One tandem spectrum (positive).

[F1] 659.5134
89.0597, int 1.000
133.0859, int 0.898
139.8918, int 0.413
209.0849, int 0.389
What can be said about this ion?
Likely formula C33H68O11 ([M+NH4]+, ion C33H72NO11+). What was isolated is the M+1 isotope of that ion. Estimated probability 0.87. RT 20.9 min. CE 30.

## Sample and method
Mass spectrometer: Thermo Orbitrap ID-X Tribrid
Study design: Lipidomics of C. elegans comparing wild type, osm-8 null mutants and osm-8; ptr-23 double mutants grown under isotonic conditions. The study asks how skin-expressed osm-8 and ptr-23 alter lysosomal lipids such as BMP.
Method: positive mode lipidomics, C18
Run type: pooled QC
Sample: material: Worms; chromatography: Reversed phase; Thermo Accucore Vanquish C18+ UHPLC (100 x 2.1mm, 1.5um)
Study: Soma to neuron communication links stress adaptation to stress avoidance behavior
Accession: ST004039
